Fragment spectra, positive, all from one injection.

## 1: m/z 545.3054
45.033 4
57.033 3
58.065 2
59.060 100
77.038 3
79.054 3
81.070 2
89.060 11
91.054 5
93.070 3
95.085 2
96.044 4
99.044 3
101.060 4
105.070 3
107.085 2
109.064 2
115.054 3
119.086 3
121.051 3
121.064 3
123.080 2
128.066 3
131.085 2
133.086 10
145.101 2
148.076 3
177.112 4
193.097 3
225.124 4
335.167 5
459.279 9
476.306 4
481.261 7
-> Ion formula probably C29H46NaO8+. Much of the strong signal is not assigned to this ion. Retention time: 6.8 min.

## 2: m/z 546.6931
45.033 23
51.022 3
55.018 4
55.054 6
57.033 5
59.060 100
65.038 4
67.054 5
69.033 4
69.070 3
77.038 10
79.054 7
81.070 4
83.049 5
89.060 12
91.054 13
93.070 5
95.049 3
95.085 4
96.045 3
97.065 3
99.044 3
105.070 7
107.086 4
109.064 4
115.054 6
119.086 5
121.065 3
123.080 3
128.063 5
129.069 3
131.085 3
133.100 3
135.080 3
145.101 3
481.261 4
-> By mass alone: 115.054 C9H7+, 105.070 C8H9+, 93.070 C7H9+, 91.054 C7H7+, 89.060 C4H9O2+, 79.054 C6H7+, 77.038 C6H5+, 59.060 C2H7N2+, 55.054 C4H7+. Retention time: 6.8 min.

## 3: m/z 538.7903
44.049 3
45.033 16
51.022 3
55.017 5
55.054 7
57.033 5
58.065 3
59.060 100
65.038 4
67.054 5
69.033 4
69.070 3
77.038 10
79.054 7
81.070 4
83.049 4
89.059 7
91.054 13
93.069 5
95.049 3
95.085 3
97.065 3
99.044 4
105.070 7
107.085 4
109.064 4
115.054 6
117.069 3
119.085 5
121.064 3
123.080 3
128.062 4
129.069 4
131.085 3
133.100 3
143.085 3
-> By mass alone: 115.054 C9H7+, 105.070 C8H9+, 93.069 C7H9+, 91.054 C7H7+, 89.059 C4H9O2+, 79.054 C6H7+, 77.038 C6H5+, 59.060 C2H7N2+. Retention time: 6.8 min.

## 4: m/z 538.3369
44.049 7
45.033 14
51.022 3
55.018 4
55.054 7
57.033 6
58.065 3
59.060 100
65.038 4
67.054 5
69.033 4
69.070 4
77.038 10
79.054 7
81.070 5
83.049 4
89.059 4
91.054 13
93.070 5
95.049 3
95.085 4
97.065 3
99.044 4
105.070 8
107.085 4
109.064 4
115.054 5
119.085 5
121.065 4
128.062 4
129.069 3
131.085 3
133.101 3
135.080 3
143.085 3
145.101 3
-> By mass alone: 119.085 C9H11+, 115.054 C9H7+, 105.070 C8H9+, 91.054 C7H7+, 79.054 C6H7+, 77.038 C6H5+, 59.060 C2H7N2+, 55.054 C4H7+. Retention time: 6.8 min.

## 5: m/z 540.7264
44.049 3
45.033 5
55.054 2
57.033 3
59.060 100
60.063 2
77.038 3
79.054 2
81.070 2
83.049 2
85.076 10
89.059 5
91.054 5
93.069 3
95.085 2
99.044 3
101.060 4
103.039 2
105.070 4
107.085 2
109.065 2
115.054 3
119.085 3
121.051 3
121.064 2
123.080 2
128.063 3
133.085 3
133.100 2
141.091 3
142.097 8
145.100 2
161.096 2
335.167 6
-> By mass alone: 91.054 C7H7+, 89.059 C4H9O2+, 85.076 C4H9N2+, 59.060 C2H7N2+. Retention time: 6.8 min.

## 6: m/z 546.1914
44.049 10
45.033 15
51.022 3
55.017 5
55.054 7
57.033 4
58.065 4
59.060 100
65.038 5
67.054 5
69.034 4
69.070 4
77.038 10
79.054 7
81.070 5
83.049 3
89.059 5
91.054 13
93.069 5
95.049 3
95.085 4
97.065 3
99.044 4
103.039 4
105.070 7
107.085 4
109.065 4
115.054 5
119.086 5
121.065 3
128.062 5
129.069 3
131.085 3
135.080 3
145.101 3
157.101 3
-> By mass alone: 119.086 C9H11+, 115.054 C9H7+, 105.070 C8H9+, 93.069 C7H9+, 91.054 C7H7+, 79.054 C6H7+, 77.038 C6H5+, 59.060 C2H7N2+. Retention time: 6.8 min.

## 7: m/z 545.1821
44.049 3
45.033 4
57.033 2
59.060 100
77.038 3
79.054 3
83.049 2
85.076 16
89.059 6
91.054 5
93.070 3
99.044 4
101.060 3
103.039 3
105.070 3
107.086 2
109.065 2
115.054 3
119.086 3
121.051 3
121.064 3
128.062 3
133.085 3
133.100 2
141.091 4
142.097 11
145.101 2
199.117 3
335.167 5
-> By mass alone: 142.097 C6H12N3O+, 91.054 C7H7+, 89.059 C4H9O2+, 85.076 C4H9N2+, 59.060 C2H7N2+. Retention time: 6.8 min.

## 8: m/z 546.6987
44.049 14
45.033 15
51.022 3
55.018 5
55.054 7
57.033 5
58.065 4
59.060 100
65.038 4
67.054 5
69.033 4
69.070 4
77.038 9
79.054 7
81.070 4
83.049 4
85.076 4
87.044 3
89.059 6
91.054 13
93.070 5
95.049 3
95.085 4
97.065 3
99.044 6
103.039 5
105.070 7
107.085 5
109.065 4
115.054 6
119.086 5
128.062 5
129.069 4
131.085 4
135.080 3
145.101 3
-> By mass alone: 115.054 C9H7+, 105.070 C8H9+, 103.039 C4H7O3+, 99.044 C5H7O2+, 93.070 C7H9+, 91.054 C7H7+, 89.059 C4H9O2+, 79.054 C6H7+, 77.038 C6H5+, 67.054 C5H7+, 59.060 C2H7N2+, 55.054 C4H7+. Retention time: 6.8 min.

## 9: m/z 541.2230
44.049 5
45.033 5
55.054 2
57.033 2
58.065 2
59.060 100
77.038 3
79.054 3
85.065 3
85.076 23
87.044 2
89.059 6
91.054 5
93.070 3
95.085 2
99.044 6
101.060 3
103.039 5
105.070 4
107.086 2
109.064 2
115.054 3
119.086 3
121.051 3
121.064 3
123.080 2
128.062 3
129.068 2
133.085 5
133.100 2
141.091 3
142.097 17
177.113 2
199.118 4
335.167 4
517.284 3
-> By mass alone: 142.097 C6H12N3O+, 99.044 C5H7O2+, 91.054 C7H7+, 89.059 C4H9O2+, 85.076 C4H9N2+, 59.060 C2H7N2+. Ranked ion formulas (unconfirmed): C34H29N4O3+, score 0.11. Retention time: 6.8 min.

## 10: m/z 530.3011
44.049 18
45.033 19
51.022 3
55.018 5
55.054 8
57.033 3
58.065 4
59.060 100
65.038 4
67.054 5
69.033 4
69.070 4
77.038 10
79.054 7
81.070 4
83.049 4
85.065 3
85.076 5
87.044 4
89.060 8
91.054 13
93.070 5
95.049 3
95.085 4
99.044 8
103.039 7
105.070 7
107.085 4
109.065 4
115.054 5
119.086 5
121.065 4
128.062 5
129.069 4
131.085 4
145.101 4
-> By mass alone: 115.054 C9H7+, 105.070 C8H9+, 103.039 C4H7O3+, 99.044 C5H7O2+, 91.054 C7H7+, 89.060 C4H9O2+, 85.076 C4H9N2+, 79.054 C6H7+, 77.038 C6H5+, 59.060 C2H7N2+, 55.054 C4H7+. Ranked ion formulas (unconfirmed): C32H40N3O4+, score 0.30. Retention time: 6.8 min.

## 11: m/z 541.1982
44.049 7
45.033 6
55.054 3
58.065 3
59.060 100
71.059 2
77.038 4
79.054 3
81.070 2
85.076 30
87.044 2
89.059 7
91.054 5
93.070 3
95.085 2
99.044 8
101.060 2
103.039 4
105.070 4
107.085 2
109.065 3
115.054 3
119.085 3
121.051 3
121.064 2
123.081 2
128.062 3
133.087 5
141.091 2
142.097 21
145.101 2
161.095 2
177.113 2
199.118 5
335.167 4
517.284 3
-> By mass alone: 142.097 C6H12N3O+, 99.044 C5H7O2+, 89.059 C4H9O2+, 85.076 C4H9N2+, 59.060 C2H7N2+. Retention time: 6.8 min.

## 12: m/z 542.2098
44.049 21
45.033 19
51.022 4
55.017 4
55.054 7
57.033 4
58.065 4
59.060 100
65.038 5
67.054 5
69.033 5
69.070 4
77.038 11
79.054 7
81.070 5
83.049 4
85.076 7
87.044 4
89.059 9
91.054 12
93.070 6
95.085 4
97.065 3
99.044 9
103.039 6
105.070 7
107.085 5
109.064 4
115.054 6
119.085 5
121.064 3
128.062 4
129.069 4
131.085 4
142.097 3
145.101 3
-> By mass alone: 119.085 C9H11+, 115.054 C9H7+, 105.070 C8H9+, 103.039 C4H7O3+, 99.044 C5H7O2+, 93.070 C7H9+, 91.054 C7H7+, 89.059 C4H9O2+, 85.076 C4H9N2+, 79.054 C6H7+, 77.038 C6H5+, 67.054 C5H7+, 59.060 C2H7N2+. Retention time: 6.9 min.

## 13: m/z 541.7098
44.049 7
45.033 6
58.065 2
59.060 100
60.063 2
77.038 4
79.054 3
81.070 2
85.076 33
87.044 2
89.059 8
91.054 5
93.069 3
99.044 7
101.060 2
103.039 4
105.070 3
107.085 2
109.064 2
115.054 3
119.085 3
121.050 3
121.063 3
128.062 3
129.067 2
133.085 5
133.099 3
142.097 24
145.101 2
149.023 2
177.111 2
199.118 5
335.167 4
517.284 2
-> By mass alone: 142.097 C6H12N3O+, 99.044 C5H7O2+, 89.059 C4H9O2+, 85.076 C4H9N2+, 59.060 C2H7N2+. Retention time: 6.9 min.

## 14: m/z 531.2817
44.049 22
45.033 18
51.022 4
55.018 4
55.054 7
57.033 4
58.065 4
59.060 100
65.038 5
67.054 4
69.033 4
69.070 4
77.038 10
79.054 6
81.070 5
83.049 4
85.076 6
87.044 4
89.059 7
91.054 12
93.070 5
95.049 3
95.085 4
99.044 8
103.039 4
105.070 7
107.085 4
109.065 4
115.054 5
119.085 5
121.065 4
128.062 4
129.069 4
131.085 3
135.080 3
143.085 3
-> By mass alone: 115.054 C9H7+, 105.070 C8H9+, 99.044 C5H7O2+, 93.070 C7H9+, 91.054 C7H7+, 89.059 C4H9O2+, 85.076 C4H9N2+, 79.054 C6H7+, 77.038 C6H5+, 65.038 C5H5+, 59.060 C2H7N2+, 55.054 C4H7+. Retention time: 6.9 min.

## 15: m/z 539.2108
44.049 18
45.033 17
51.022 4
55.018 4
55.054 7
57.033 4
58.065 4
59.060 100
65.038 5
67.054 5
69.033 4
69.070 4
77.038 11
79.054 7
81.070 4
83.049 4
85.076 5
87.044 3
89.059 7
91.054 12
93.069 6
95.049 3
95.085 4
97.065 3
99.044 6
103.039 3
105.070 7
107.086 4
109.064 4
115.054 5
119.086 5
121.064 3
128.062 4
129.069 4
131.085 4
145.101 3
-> By mass alone: 115.054 C9H7+, 105.070 C8H9+, 99.044 C5H7O2+, 93.069 C7H9+, 91.054 C7H7+, 89.059 C4H9O2+, 85.076 C4H9N2+, 79.054 C6H7+, 77.038 C6H5+, 65.038 C5H5+, 59.060 C2H7N2+. Ranked ion formulas (unconfirmed): C20H36N4O11P+, score 0.14. Retention time: 6.9 min.

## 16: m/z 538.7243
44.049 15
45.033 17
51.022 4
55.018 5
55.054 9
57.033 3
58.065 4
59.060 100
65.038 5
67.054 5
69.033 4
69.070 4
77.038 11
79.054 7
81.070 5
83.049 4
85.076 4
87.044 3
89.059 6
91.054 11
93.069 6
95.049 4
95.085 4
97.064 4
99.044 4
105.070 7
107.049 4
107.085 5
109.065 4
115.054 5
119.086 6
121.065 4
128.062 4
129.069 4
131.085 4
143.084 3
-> By mass alone: 119.086 C9H11+, 115.054 C9H7+, 105.070 C8H9+, 91.054 C7H7+, 89.059 C4H9O2+, 79.054 C6H7+, 77.038 C6H5+, 67.054 C5H7+, 65.038 C5H5+, 59.060 C2H7N2+. Retention time: 6.9 min.

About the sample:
Study organism: Water
Study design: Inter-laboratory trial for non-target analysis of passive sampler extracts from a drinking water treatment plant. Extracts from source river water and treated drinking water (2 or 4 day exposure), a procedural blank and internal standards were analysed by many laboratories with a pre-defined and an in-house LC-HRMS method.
Material: river water passive sampler extract
Method: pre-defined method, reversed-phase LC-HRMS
